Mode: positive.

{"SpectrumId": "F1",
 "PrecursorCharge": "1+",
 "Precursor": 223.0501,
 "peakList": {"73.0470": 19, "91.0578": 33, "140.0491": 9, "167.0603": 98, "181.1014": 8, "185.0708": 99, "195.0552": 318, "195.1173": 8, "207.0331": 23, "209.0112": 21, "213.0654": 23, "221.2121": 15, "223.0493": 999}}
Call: C13H7N2O2+; most likely C13H6N2O2 as [M+H]+. No structure assigned. Retention 183 s.
Peak formulas, by exact mass: 167.0603 = C11H7N2+ loss of C2O2 | 195.0552 = C12H7N2O+ loss of CO | 223.0493 = C13H7N2O2+ precursor
Ranked candidates: 6-hydroxyphenazine-1-carboxylic acid, O=C(O)c1cccc2nc3c(O)cccc3nc12 as [M+H-H2O]+, p=0.06 | O=C1OC=c2c1ncc1c2=c2ccccc2=N1 as [M+H]+, p=0.04 | other, p=0.90

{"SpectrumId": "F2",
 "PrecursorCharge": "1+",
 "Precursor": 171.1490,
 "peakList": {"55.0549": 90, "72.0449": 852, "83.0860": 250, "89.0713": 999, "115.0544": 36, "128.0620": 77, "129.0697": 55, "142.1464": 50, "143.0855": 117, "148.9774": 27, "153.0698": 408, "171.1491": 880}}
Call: [M+H]+ of C9H18N2O, probably 3-Cyclohexyl-1,1-dimethylurea, CN(C)C(=O)NC1CCCCC1. Retention 183 s.
Peak formulas, by exact mass: 55.0549 = C4H7+ loss of C5H12N2O | 72.0449 = C3H6NO+ loss of C6H13N | 83.0860 = C6H11+ loss of C3H8N2O | 89.0713 = C3H9N2O+ loss of C6H10 | 171.1491 = C9H19N2O+ precursor
Ranked candidates for C9H18N2O [M+H]+: 3-Cyclohexyl-1,1-dimethylurea, CN(C)C(=O)NC1CCCCC1, p=0.70 | other, p=0.30

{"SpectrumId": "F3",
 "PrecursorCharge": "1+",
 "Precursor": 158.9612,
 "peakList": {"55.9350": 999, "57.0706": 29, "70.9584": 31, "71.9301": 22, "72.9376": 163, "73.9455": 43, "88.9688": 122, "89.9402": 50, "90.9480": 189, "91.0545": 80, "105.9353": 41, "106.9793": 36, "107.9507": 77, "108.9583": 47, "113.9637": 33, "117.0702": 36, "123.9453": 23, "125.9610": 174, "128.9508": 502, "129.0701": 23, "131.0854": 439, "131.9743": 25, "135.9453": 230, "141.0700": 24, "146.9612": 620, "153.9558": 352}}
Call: Reads as inorganic or metal-containing ion. Retention 184 s.

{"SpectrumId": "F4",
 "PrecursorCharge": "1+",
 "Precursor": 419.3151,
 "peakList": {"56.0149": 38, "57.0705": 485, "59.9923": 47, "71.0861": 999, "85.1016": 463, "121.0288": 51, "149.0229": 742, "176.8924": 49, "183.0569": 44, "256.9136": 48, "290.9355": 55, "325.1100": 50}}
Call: C26H43O4+; most likely C26H42O4 as [M+H]+. No structure assigned. Likely class: Benzene and substituted derivatives. Retention 186 s.
Peak formulas, by exact mass: 57.0705 = C4H9+ | 71.0861 = C5H11+ | 85.1016 = C6H13+ | 121.0288 = C7H5O2+ | 149.0229 = C8H5O3+
Ranked candidates for C26H42O4 [M+H]+: Diisononyl phthalate, CC(C)CCCCCCOC(=O)c1ccccc1C(=O)OCCCCCCC(C)C, p=0.30 | Bis(3,5,5-trimethylhexyl) phthalate, CC(CCOC(=O)c1ccccc1C(=O)OCCC(C)CC(C)(C)C)CC(C)(C)C, p=0.05 | bis(2,4-dimethylheptyl) benzene-1,2-dicarboxylate, CCCC(C)CC(C)COC(=O)c1ccccc1C(=O)OCC(C)CC(C)CCC, p=0.03 | other, p=0.62

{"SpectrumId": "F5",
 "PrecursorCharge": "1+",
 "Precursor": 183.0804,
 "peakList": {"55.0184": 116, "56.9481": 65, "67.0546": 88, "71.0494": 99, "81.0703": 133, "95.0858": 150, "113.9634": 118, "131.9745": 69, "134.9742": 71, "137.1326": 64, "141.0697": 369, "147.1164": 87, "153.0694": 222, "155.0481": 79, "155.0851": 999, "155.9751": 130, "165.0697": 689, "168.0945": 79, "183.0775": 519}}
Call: C13H11O+; most likely C13H10O as [M+H]+. No structure assigned. Retention 188 s.
Peak formulas, by exact mass: 55.0184 = C3H3O+ loss of C10H8 | 67.0546 = C5H7+ loss of C8H4O | 141.0697 = C11H9+ loss of C2H2O | 153.0694 = C12H9+ loss of CH2O | 155.0851 = C12H11+ loss of CO | 165.0697 = C13H9+ loss of H2O
Ranked candidates for C13H10O [M+H]+: 2-naphthalen-1-ylprop-2-enal, C=C(C=O)c1cccc2ccccc12, p=0.08 | Fluorenol, OC1c2ccccc2-c2ccccc21, p=0.03 | other, p=0.89

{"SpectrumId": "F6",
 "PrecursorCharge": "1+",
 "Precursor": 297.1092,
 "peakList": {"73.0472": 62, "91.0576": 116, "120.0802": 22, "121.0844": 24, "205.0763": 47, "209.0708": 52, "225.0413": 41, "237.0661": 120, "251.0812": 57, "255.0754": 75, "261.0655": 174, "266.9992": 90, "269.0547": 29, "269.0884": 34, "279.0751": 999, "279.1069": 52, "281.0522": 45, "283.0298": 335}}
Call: Composition C16H18NaO4+; not identified further. This ion alone may not settle the call. Some main peaks are unassigned, so the spectrum may be mixed. Retention 189 s.

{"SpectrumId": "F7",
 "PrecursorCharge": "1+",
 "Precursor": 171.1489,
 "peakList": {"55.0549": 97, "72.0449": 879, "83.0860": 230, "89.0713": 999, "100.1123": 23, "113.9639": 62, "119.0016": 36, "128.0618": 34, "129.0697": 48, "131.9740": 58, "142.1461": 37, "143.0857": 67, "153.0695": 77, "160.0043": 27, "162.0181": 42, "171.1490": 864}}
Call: C9H19N2O+; most likely C9H18N2O as [M+H]+. No structure assigned. Retention 189 s.
Peak formulas, by exact mass: 55.0549 = C4H7+ loss of C5H12N2O | 72.0449 = C3H6NO+ loss of C6H13N | 83.0860 = C6H11+ loss of C3H8N2O | 89.0713 = C3H9N2O+ loss of C6H10 | 171.1490 = C9H19N2O+ precursor
Ranked candidates for C9H18N2O [M+H]+: 3-Cyclohexyl-1,1-dimethylurea, CN(C)C(=O)NC1CCCCC1, p=0.27 | other, p=0.73

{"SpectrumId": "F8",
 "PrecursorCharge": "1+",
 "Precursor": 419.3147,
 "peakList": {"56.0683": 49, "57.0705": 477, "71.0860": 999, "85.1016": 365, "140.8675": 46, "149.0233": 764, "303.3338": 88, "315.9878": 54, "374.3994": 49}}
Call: C26H43O4+; most likely C26H42O4 as [M+H]+. No structure assigned. Likely class: Benzene and substituted derivatives. Retention 192 s.
Peak formulas, by exact mass: 57.0705 = C4H9+ | 71.0860 = C5H11+ | 85.1016 = C6H13+ | 149.0233 = C8H5O3+
Ranked candidates for C26H42O4 [M+H]+: Diisononyl phthalate, CC(C)CCCCCCOC(=O)c1ccccc1C(=O)OCCCCCCC(C)C, p=0.30 | Bis(3,5,5-trimethylhexyl) phthalate, CC(CCOC(=O)c1ccccc1C(=O)OCCC(C)CC(C)(C)C)CC(C)(C)C, p=0.05 | bis(2,4-dimethylheptyl) benzene-1,2-dicarboxylate, CCCC(C)CC(C)COC(=O)c1ccccc1C(=O)OCC(C)CC(C)CCC, p=0.03 | other, p=0.62

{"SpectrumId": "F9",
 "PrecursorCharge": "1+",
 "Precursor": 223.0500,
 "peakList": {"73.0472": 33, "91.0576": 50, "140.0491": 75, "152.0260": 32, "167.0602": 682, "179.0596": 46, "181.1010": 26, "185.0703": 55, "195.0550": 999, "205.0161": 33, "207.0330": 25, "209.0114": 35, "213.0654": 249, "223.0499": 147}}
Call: C13H7N2O2+; most likely C13H6N2O2 as [M+H]+. No structure assigned. Retention 195 s.
Peak formulas, by exact mass: 140.0491 = C10H6N+ loss of C3HNO2 | 167.0602 = C11H7N2+ loss of C2O2 | 179.0596 = C12H7N2+ loss of CO2 | 195.0550 = C12H7N2O+ loss of CO | 223.0499 = C13H7N2O2+ precursor
Ranked candidates: 6-hydroxyphenazine-1-carboxylic acid, O=C(O)c1cccc2nc3c(O)cccc3nc12 as [M+H-H2O]+, p=0.06 | O=C1OC=c2c1ncc1c2=c2ccccc2=N1 as [M+H]+, p=0.04 | other, p=0.90

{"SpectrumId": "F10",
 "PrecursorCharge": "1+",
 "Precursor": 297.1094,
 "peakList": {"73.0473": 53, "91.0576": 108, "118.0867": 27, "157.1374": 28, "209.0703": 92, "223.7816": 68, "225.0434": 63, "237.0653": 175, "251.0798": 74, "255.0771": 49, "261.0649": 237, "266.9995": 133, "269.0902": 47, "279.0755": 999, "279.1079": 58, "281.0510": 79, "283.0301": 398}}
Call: Composition C16H18NaO4+; not identified further. This ion alone may not settle the call. Some main peaks are unassigned, so the spectrum may be mixed. Retention 196 s.

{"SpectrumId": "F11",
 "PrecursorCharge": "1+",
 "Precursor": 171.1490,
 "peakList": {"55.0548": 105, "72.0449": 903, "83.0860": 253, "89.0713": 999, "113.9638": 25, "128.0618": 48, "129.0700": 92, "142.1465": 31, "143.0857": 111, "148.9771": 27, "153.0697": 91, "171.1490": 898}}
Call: C9H19N2O+; most likely C9H18N2O as [M+H]+. No structure assigned. Retention 196 s.
Peak formulas, by exact mass: 55.0548 = C4H7+ loss of C5H12N2O | 72.0449 = C3H6NO+ loss of C6H13N | 83.0860 = C6H11+ loss of C3H8N2O | 89.0713 = C3H9N2O+ loss of C6H10 | 171.1490 = C9H19N2O+ precursor
Ranked candidates for C9H18N2O [M+H]+: 3-Cyclohexyl-1,1-dimethylurea, CN(C)C(=O)NC1CCCCC1, p=0.27 | other, p=0.73

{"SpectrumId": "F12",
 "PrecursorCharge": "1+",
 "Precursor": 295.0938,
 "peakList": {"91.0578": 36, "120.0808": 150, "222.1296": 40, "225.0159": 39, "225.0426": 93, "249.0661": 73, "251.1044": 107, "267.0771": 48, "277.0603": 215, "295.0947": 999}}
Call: Neutral losses: CO2 to 251.1044. Fragments with one fitting formula: 120.0808 C8H10N+. Often a marker: 120.0808 (phenylalanine immonium); isomers are possible. Retention 197 s.

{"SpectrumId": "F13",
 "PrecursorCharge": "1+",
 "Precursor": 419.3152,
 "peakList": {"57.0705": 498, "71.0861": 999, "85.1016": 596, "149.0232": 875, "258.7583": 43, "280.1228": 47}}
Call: C26H43O4+; most likely C26H42O4 as [M+H]+. No structure assigned. Likely class: Benzene and substituted derivatives. Retention 197 s.
Peak formulas, by exact mass: 57.0705 = C4H9+ | 71.0861 = C5H11+ | 85.1016 = C6H13+ | 149.0232 = C8H5O3+
Ranked candidates for C26H42O4 [M+H]+: Diisononyl phthalate, CC(C)CCCCCCOC(=O)c1ccccc1C(=O)OCCCCCCC(C)C, p=0.30 | Bis(3,5,5-trimethylhexyl) phthalate, CC(CCOC(=O)c1ccccc1C(=O)OCCC(C)CC(C)(C)C)CC(C)(C)C, p=0.05 | bis(2,4-dimethylheptyl) benzene-1,2-dicarboxylate, CCCC(C)CC(C)COC(=O)c1ccccc1C(=O)OCC(C)CC(C)CCC, p=0.03 | other, p=0.62

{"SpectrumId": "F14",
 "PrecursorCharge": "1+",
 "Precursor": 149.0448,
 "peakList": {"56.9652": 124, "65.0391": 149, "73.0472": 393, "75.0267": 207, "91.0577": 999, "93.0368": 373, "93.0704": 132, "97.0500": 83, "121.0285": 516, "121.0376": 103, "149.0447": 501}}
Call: Not annotated. Retention 199 s.

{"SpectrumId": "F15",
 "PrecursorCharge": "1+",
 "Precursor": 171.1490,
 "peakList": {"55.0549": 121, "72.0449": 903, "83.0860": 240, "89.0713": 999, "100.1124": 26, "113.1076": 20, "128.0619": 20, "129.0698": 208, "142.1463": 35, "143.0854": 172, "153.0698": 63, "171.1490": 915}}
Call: C9H19N2O+; most likely C9H18N2O as [M+H]+. No structure assigned. Retention 203 s.
Peak formulas, by exact mass: 55.0549 = C4H7+ loss of C5H12N2O | 72.0449 = C3H6NO+ loss of C6H13N | 83.0860 = C6H11+ loss of C3H8N2O | 89.0713 = C3H9N2O+ loss of C6H10 | 171.1490 = C9H19N2O+ precursor
Ranked candidates for C9H18N2O [M+H]+: 3-Cyclohexyl-1,1-dimethylurea, CN(C)C(=O)NC1CCCCC1, p=0.48 | other, p=0.52

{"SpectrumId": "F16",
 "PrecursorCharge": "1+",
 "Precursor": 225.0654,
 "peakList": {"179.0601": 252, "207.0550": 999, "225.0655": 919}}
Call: [M+H]+ of C13H8N2O2, probably phenazine-1-carboxylic acid, O=C(O)c1cccc2nc3ccccc3nc12. Likely class: Diazanaphthalenes. Retention 209 s.
Peak formulas, by exact mass: 179.0601 = C12H7N2+ loss of CH2O2 | 207.0550 = C13H7N2O+ loss of H2O | 225.0655 = C13H9N2O2+ precursor
Ranked candidates for C13H8N2O2 [M+H]+: phenazine-1-carboxylic acid, O=C(O)c1cccc2nc3ccccc3nc12, p=0.90 | other, p=0.10

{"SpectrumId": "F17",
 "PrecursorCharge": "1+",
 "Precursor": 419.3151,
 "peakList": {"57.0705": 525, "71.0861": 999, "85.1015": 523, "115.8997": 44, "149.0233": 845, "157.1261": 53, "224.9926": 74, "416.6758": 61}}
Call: C26H43O4+; most likely C26H42O4 as [M+H]+. No structure assigned. Likely class: Benzene and substituted derivatives. Retention 211 s.
Peak formulas, by exact mass: 57.0705 = C4H9+ | 71.0861 = C5H11+ | 85.1015 = C6H13+ | 149.0233 = C8H5O3+
Ranked candidates for C26H42O4 [M+H]+: Diisononyl phthalate, CC(C)CCCCCCOC(=O)c1ccccc1C(=O)OCCCCCCC(C)C, p=0.30 | Bis(3,5,5-trimethylhexyl) phthalate, CC(CCOC(=O)c1ccccc1C(=O)OCCC(C)CC(C)(C)C)CC(C)(C)C, p=0.05 | bis(2,4-dimethylheptyl) benzene-1,2-dicarboxylate, CCCC(C)CC(C)COC(=O)c1ccccc1C(=O)OCC(C)CC(C)CCC, p=0.03 | other, p=0.62

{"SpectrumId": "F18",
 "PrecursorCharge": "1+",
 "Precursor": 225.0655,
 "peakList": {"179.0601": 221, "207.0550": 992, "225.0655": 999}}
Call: [M+H]+ of C13H8N2O2, probably phenazine-1-carboxylic acid, O=C(O)c1cccc2nc3ccccc3nc12. Likely class: Diazanaphthalenes. Retention 214 s.
Peak formulas, by exact mass: 179.0601 = C12H7N2+ loss of CH2O2 | 207.0550 = C13H7N2O+ loss of H2O | 225.0655 = C13H9N2O2+ precursor
Ranked candidates for C13H8N2O2 [M+H]+: phenazine-1-carboxylic acid, O=C(O)c1cccc2nc3ccccc3nc12, p=0.90 | other, p=0.10

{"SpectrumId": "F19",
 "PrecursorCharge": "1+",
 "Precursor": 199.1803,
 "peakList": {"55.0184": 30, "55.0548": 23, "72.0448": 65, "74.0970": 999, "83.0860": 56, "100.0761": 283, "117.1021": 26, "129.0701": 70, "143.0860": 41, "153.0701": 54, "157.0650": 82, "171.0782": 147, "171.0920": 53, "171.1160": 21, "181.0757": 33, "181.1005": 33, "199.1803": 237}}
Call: C11H23N2O+; most likely C11H22N2O as [M+H]+. No structure assigned. Likely class: Organic carbonic acids and derivatives. Retention 216 s.
Peak formulas, by exact mass: 72.0448 = C3H6NO+ loss of C8H17N | 74.0970 = C4H12N+ loss of C7H11NO | 83.0860 = C6H11+ loss of C5H12N2O | 100.0761 = C5H10NO+ loss of C6H13N | 199.1803 = C11H23N2O+ precursor
Ranked candidates for C11H22N2O [M+H]+: 3-cyclohexyl-1,1-diethylurea, CCN(CC)C(=O)NC1CCCCC1, p=0.12 | other, p=0.88

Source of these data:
Listed for the study as a whole: Pseudomonas fluorescens CHA0, Pseudomonas donghuensis, Pseudomonas chlororaphis
Instrument: Q Exactive HF
Preparation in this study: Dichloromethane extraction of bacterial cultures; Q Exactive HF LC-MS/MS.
Extract: dichloromethane
Title: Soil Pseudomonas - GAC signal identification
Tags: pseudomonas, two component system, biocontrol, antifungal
